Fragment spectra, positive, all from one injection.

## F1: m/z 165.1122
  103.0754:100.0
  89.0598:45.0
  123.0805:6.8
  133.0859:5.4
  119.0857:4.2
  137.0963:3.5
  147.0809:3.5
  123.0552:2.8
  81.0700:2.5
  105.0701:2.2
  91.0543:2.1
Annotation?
Tentatively Triethylene glycol monomethyl ether, COCCOCCOCCO or a related isomer (C7H16O4, [M+H]+). Eluted at 2.0 min.
Chance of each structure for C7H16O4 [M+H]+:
Triethylene glycol monomethyl ether, COCCOCCOCCO, p=10%
other, p=90%
Annotated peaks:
m/z 133.0859 C6H13O3+ (loss of CH4O)
m/z 103.0754 C5H11O2+ (loss of C2H6O2)
m/z 89.0598 C4H9O2+ (loss of C3H8O2)

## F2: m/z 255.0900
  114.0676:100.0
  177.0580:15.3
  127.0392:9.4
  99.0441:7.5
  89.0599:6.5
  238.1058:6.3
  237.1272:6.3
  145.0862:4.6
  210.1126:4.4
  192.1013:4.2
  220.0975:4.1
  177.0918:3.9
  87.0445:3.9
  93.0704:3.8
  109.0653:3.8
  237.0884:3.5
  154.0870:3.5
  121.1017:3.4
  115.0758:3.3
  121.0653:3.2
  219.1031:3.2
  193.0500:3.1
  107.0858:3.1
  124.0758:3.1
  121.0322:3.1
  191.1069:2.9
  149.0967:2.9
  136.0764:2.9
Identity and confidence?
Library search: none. Tentative formulas, best first: C9H19O6S+, score 0.09. Fragments with one fitting formula: 99.0441 C5H7O2+, 89.0599 C4H9O2+. Eluted at 2.0 min.

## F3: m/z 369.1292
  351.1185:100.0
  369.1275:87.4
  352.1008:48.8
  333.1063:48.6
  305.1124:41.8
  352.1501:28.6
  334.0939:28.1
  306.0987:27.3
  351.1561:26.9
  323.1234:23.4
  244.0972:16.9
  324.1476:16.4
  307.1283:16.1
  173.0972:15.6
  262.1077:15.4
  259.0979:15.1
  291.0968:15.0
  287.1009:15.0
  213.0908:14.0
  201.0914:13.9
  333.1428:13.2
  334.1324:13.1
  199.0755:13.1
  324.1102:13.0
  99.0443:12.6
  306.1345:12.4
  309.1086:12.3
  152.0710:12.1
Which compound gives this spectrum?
The ion is C16H21N2O8+. A better scan would help confirm this. Eluted at 2.0 min.
Annotated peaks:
m/z 369.1275 C16H21N2O8+ precursor
m/z 351.1185 C16H19N2O7+ (loss of H2O)
m/z 323.1234 C15H19N2O6+ (loss of CH2O2)
m/z 309.1086 C14H17N2O6+ (loss of C2H4O2)
m/z 307.1283 C15H19N2O5+ (loss of CH2O3)
m/z 291.0968 C14H15N2O5+ (loss of C2H6O3)
m/z 287.1009 C12H17NO7+•
m/z 262.1077 C14H16NO4+
m/z 244.0972 C14H14NO3+
m/z 213.0908 C14H13O2+
m/z 201.0914 C13H13O2+
m/z 199.0755 C13H11O2+
m/z 173.0972 C12H13O+
m/z 152.0710 C8H10NO2+
m/z 99.0443 C5H7O2+

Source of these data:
Source given for the study: environmental samples
Acquired on: Q Exactive
Study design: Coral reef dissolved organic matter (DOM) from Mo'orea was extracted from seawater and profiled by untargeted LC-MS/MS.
Setting: coral reef, Mo'orea
Material: seawater DOM (PPL extract)
Method: Q Exactive LC-MS/MS, PPL extract
Study: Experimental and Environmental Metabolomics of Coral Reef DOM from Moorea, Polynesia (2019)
